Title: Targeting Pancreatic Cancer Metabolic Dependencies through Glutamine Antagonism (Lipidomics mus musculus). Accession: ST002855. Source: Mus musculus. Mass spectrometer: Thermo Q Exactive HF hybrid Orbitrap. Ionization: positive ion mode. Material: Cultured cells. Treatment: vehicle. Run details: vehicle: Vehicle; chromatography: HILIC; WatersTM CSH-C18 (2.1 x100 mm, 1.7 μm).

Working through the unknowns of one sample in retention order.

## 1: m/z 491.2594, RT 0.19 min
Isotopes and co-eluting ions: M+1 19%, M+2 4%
53.9461  21, 59.0612  1000 C2H7N2+, 90.0461  22, 250.9850  30, 265.7417  29, 270.9178  26, 281.1091  21, 480.1237  23, 491.2653  47 C22H39N2O10+ precursor.
What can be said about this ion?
Best ion formula, uncertain: C22H39N2O10+. This ion alone may not settle the call.

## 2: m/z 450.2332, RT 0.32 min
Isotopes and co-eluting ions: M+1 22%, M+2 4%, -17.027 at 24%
55.0551  150 C4H7+, 69.0345  59 C4H5O+, 83.0497  191 C5H7O+, 99.0452  39, 111.0444  154 C6H7O2+, 113.0607  60 C6H9O2+, 155.0703  774 C8H11O3+, 173.0810  140 C8H13O4+, 217.1070  160, 389.1812  33, 433.2072  1000, 450.2330  293 C20H36NO10+ precursor.
What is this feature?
Ion formula C20H36NO10+; adduct and structure open. Likely class: Carboxylic acids and derivatives.

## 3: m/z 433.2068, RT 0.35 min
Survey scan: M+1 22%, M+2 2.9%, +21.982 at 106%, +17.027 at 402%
55.0187  32 C3H3O+, 55.0550  272 C4H7+, 57.0706  15, 59.0499  15, 69.0342  73 C4H5O+, 71.0864  24, 83.0498  260 C5H7O+, 85.1020  26, 89.0239  20, 99.0446  45 C5H7O2+, 100.8616  17, 101.0603  33 C5H9O2+, 111.0444  178 C6H7O2+, 113.0598  85 C6H9O2+, 127.0756  51 C7H11O2+, 129.0549  24, 137.0602  14, 149.0235  21, 155.0703  676 C8H11O3+, 173.0811  121 C8H13O4+, 217.1078  59 C10H17O5+, 389.1797  49, 433.2072  1000 C20H33O10+ precursor.
Which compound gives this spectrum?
Best ion formula, uncertain: C20H33O10+. Likely class: Carboxylic acids and derivatives.
Possible structures (probability): 0.50 1,4,7,14,17,20-hexaoxacyclohexacosane-8,13,21,26-tetrone, O=C1CCCCC(=O)OCCOCCOC(=O)CCCCC(=O)OCCOCCO1 as [M+H]+; 0.04 Lactone G (AA-DEG), O=C1CCCCC(=O)OCCOCCO1 as [2M+H]+; 0.46 not listed

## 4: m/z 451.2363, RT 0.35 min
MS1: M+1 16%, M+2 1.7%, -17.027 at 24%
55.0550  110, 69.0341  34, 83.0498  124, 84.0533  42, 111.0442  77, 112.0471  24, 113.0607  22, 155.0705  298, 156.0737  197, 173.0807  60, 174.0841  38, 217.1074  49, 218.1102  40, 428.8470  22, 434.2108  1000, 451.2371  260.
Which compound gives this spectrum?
Ion formula C20H36NO10+; adduct and structure open. What was isolated is the M+1 isotope of that ion.

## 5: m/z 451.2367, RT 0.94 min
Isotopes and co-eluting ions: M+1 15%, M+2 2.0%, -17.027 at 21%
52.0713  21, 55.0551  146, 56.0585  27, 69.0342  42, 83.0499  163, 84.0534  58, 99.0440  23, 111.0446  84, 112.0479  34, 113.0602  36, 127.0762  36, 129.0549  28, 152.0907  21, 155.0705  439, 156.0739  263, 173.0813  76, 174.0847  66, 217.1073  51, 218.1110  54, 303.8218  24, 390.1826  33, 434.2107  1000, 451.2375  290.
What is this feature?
Ion formula C20H36NO10+; adduct and structure open. What was isolated is the M+1 isotope of that ion.

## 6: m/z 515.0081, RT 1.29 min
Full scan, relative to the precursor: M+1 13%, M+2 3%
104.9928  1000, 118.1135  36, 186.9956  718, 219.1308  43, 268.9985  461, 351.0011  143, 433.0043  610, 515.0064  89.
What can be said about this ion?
Reads as salt cluster ion (C12H18O12Na7+).

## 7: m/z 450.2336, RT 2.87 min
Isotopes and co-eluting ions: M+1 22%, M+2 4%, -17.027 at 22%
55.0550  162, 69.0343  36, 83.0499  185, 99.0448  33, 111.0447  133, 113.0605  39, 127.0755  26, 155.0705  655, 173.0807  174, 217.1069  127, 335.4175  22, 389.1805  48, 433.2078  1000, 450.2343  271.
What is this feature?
Ion formula C20H36NO10+; adduct and structure open.

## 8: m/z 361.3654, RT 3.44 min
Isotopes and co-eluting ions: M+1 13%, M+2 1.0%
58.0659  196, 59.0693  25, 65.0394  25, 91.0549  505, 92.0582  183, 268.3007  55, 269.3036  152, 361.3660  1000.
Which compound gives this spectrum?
[M]+ of C25H46N: Cetalkonium, CCCCCCCCCCCCCCCC[N+](C)(C)Cc1ccccc1, or an isomer much like it. Likely class: Benzene and substituted derivatives. What was isolated is the M+1 isotope of that ion.
